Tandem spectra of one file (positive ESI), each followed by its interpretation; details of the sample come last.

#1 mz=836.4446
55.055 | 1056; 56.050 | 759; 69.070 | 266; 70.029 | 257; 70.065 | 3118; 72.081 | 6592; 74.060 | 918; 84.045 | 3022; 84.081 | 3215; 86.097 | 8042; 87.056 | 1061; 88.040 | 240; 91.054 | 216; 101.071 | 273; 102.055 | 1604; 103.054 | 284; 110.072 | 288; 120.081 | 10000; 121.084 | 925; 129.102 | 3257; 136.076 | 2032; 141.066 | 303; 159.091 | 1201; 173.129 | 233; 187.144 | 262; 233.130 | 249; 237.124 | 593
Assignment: Fragments with one fitting formula: 159.091 C10H11N2+, 136.076 C8H10NO+, 120.081 C8H10N+, 102.055 C4H8NO2+, 87.056 C3H7N2O+, 86.097 C5H12N+, 84.081 C5H10N+, 84.045 C4H6NO+, 74.060 C3H8NO+, 72.081 C4H10N+, 70.065 C4H8N+, 56.050 C3H6N+, 55.055 C4H7+. Commonly read as 136.076 (tyrosine immonium), 120.081 (phenylalanine immonium), 86.097 (leucine or isoleucine immonium), though other structures fit. No formula scored well. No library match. Eluted at 5.8 min.

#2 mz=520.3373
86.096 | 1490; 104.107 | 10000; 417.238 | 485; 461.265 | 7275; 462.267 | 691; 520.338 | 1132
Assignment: Likely formula C24H52NO7P ([M+Na]+, ion C24H52NNaO7P+). Class: Glycerophospholipids. Estimated probability 0.98. Eluted at 5.8 min.
Assigned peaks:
  86.096: C5H12N+
  104.107: C5H14NO+
  417.238: C19H39NaO6P+
  461.265: C21H43NaO7P+ (loss of C3H9N)
  520.338: C24H52NNaO7P+ (precursor)
Possible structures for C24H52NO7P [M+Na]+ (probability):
  0.17 1-O-(1-hydroxyhexadecyl)-glycero-3-phosphocholine, CCCCCCCCCCCCCCCC(O)OCC(O)COP(=O)([O-])OCC[N+](C)(C)C
  0.05 CCCCCCCCCCCCCCCCOOCC(O)COP(=O)([O-])OCC[N+](C)(C)C
  0.78 other

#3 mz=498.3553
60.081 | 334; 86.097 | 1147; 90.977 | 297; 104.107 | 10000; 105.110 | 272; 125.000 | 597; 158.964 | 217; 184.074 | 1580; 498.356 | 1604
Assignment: Likely formula C24H52NO7P ([M+H]+, ion C24H53NO7P+). Class: Glycerophospholipids. Estimated probability 0.98. Eluted at 5.9 min.
Assigned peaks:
  86.097: C5H12N+
  104.107: C5H14NO+
  125.000: C2H6O4P+
  184.074: C5H15NO4P+
  498.356: C24H53NO7P+ (precursor)
Possible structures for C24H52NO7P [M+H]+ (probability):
  0.30 1-O-(1-hydroxyhexadecyl)-glycero-3-phosphocholine, CCCCCCCCCCCCCCCC(O)OCC(O)COP(=O)([O-])OCC[N+](C)(C)C
  0.03 CCCCCCCCCCCCCCC(O)COCC(O)COP(=O)([O-])OCC[N+](C)(C)C (in silico)
  0.67 other

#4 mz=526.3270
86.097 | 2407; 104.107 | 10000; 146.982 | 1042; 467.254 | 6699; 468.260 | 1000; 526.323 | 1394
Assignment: Likely the lipid LPC O-18:3 (C26H50NO6P, [M+Na]+). Another ion of the same compound would help confirm this. Estimated probability 0.87. Eluted at 5.9 min.
Assigned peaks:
  86.097: C5H12N+
  104.107: C5H14NO+
  146.982: C2H5NaO4P+
  467.254: C23H41NaO6P+ (loss of C3H9N)
  526.323: C26H50NNaO6P+ (precursor)

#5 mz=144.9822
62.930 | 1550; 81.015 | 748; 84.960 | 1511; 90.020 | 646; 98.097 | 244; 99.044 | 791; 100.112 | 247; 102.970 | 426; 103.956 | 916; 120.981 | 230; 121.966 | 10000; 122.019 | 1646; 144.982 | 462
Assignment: Likely inorganic or metal-containing ion. Estimated probability 0.80. Eluted at 5.9 min.

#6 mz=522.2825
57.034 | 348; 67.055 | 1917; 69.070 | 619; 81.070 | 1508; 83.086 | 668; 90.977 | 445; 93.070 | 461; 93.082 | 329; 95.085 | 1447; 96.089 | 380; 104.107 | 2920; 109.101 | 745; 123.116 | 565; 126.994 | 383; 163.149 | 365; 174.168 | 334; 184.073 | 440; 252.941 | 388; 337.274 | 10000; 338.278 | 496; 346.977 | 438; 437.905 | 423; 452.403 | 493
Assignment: Likely the lipid LPS 18:2 (C24H44NO9P, [M+H]+). Estimated probability 0.79. Eluted at 5.9 min.
Assigned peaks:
  67.055: C5H7+
  69.070: C5H9+
  81.070: C6H9+
  83.086: C6H11+
  93.070: C7H9+
  95.085: C7H11+
  104.107: C5H14NO+
  109.101: C8H13+
  123.116: C9H15+
  184.073: C5H15NO4P+
  337.274: C21H37O3+

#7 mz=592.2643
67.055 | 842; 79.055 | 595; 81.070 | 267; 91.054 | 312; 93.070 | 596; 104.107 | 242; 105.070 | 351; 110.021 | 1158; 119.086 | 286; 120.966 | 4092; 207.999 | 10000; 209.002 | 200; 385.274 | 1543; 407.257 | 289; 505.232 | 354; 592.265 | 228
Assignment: A weak lead: LPS 22:6, C28H44NO9P, [M+Na]+. Estimated probability 0.52. Eluted at 5.9 min.
Assigned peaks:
  67.055: C5H7+
  79.055: C6H7+
  93.070: C7H9+
  110.021: C3H5NNaO2+
  207.999: C3H8NNaO6P+
  385.274: C25H37O3+
  592.265: C28H44NNaO9P+ (precursor)

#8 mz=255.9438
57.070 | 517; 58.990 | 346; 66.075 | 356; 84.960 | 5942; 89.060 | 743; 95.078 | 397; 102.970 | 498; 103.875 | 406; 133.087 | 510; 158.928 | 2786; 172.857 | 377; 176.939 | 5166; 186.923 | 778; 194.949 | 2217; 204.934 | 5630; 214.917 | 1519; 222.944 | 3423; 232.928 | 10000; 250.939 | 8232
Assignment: Likely inorganic or metal-containing ion. Estimated probability 0.80. Eluted at 5.9 min.

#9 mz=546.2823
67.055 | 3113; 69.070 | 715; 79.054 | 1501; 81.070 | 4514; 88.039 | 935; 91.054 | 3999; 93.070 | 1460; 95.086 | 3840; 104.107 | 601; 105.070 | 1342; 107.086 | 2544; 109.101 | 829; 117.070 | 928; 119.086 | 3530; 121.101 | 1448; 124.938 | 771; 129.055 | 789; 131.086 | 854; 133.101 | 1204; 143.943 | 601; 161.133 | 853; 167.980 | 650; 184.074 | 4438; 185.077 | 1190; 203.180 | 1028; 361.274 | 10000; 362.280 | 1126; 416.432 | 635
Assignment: A weak lead: LPS 20:4, C26H44NO9P, [M+H]+. Estimated probability 0.51. Eluted at 5.9 min.
Assigned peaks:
  67.055: C5H7+
  69.070: C5H9+
  79.054: C6H7+
  81.070: C6H9+
  88.039: C3H6NO2+
  91.054: C7H7+
  93.070: C7H9+
  95.086: C7H11+
  104.107: C5H14NO+
  105.070: C8H9+
  107.086: C8H11+
  109.101: C8H13+
  117.070: C9H9+
  119.086: C9H11+
  121.101: C9H13+
  129.055: C6H9O3+
  131.086: C10H11+
  133.101: C10H13+
  161.133: C12H17+
  184.074: C5H15NO4P+
  203.180: C15H23+
  361.274: C23H37O3+

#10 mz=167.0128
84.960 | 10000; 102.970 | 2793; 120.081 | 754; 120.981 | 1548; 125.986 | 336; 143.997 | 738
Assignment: Likely inorganic or metal-containing ion. Estimated probability 0.80. Eluted at 5.9 min.

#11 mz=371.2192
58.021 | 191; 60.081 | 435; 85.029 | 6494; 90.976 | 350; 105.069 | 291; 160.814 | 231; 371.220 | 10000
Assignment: [M+Na]+ of C21H32O4; best candidate, uncertain: Alfadolone, CC12CC(=O)C3C(CCC4CC(O)CCC43C)C1CCC2C(=O)CO. Estimated probability 0.51. Eluted at 5.9 min.
Assigned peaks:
  85.029: C4H5O2+
  105.069: C8H9+
  371.220: C21H32NaO4+ (precursor)
Possible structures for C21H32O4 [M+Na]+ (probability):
  0.51 Alfadolone, CC12CC(=O)C3C(CCC4CC(O)CCC43C)C1CCC2C(=O)CO
  0.16 CC(=O)C1(O)CCC2C3CCC4CC(O)CCC4(C)C3C(=O)CC21C
  0.06 CC(=O)C1(O)CCC2C3CC(O)C4CC(=O)CCC4(C)C3CCC21C
  0.27 other

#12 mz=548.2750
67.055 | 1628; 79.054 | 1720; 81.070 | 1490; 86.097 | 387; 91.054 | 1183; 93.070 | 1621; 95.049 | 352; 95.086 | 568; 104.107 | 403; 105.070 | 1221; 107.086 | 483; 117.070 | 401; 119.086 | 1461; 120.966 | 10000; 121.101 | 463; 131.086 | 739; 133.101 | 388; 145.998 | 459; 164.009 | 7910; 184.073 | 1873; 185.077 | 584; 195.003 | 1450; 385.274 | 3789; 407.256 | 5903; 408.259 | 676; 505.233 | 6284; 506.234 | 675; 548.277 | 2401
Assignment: Composition C27H44NNaO7P+; not identified further. Class: Glycerophospholipids. Estimated probability 0.99. Eluted at 6.0 min.
Assigned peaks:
  67.055: C5H7+
  79.054: C6H7+
  81.070: C6H9+
  91.054: C7H7+
  93.070: C7H9+
  95.086: C7H11+
  104.107: C5H14NO+
  105.070: C8H9+
  107.086: C8H11+
  117.070: C9H9+
  119.086: C9H11+
  121.101: C9H13+
  131.086: C10H11+
  145.998: C2H6NNaO3P+
  164.009: C2H8NNaO4P+
  195.003: C3H9NaO6P+
  385.274: C25H37O3+
  407.256: C25H36NaO3+
  505.233: C25H39NaO7P+ (loss of C2H5N)
  548.277: C27H44NNaO7P+ (precursor)

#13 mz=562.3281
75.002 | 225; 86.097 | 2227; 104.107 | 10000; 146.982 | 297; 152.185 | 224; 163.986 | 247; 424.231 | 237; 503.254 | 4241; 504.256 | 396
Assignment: A weak lead: LPC 18:0, C26H54NO7P, [M+K]+. Estimated probability 0.56. Eluted at 6.0 min.
Assigned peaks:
  86.097: C5H12N+
  104.107: C5H14NO+
  503.254: C23H45KO7P+ (loss of C3H9N)

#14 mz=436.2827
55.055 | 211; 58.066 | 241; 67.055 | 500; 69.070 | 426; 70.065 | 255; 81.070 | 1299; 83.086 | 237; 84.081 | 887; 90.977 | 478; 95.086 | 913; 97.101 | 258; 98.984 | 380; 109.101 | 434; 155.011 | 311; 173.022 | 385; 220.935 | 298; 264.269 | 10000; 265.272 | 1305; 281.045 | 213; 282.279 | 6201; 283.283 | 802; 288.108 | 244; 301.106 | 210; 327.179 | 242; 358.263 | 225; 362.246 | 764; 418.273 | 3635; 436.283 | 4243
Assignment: A weak lead: LPE O-16:2, C21H42NO6P, [M+H]+. Estimated probability 0.69. Eluted at 6.0 min.
Assigned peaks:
  67.055: C5H7+
  69.070: C5H9+
  81.070: C6H9+
  84.081: C5H10N+
  95.086: C7H11+
  109.101: C8H13+
  264.269: C18H34N+
  282.279: C18H36NO+
  362.246: C18H37NO4P+ (loss of C3H6O2)
  418.273: C21H41NO5P+ (loss of H2O)
  436.283: C21H43NO6P+ (precursor)

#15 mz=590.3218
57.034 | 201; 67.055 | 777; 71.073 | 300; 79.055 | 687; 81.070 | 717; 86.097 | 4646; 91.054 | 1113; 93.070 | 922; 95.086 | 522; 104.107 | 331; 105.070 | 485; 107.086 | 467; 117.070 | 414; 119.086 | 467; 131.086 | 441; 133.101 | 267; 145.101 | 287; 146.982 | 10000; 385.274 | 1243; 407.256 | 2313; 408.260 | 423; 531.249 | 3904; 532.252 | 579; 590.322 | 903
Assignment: A weak lead: LPC 22:6, C30H50NO7P, [M+Na]+. Estimated probability 0.60. Eluted at 6.0 min.
Assigned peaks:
  67.055: C5H7+
  79.055: C6H7+
  81.070: C6H9+
  86.097: C5H12N+
  91.054: C7H7+
  93.070: C7H9+
  95.086: C7H11+
  105.070: C8H9+
  107.086: C8H11+
  117.070: C9H9+
  119.086: C9H11+
  131.086: C10H11+
  146.982: C2H5NaO4P+
  385.274: C25H37O3+
  531.249: C27H41NaO7P+ (loss of C3H9N)
  590.322: C30H50NNaO7P+ (precursor)

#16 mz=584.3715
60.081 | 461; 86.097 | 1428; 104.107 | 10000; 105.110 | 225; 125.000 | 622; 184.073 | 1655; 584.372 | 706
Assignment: Ion formula probably C31H55NO7P+. Class: Glycerophospholipids. Estimated probability 0.78. Eluted at 6.0 min.
Assigned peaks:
  60.081: C3H10N+
  86.097: C5H12N+
  104.107: C5H14NO+
  125.000: C2H6O4P+
  184.073: C5H15NO4P+
  584.372: C31H55NO7P+ (precursor)

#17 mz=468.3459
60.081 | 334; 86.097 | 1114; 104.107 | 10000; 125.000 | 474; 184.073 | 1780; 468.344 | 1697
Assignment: Likely the lipid LPC O-15:0 (C23H50NO6P, [M+H]+). Estimated probability 0.83. Eluted at 6.0 min.
Assigned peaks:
  86.097: C5H12N+
  104.107: C5H14NO+
  125.000: C2H6O4P+
  184.073: C5H15NO4P+
  468.344: C23H51NO6P+ (precursor)

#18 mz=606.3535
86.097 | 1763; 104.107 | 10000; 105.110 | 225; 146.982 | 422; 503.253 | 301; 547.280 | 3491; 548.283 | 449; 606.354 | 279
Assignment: A weak lead: LPC 23:5, C31H54NO7P, [M+Na]+. Estimated probability 0.53. Eluted at 6.0 min.
Assigned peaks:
  86.097: C5H12N+
  104.107: C5H14NO+
  146.982: C2H5NaO4P+
  547.280: C28H45NaO7P+ (loss of C3H9N)
  606.354: C31H54NNaO7P+ (precursor)

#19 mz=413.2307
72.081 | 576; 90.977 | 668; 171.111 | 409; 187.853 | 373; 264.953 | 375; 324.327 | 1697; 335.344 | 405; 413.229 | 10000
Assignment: Ion formula probably C23H34NaO5+. Another ion of the same compound would help confirm this. Eluted at 6.0 min.
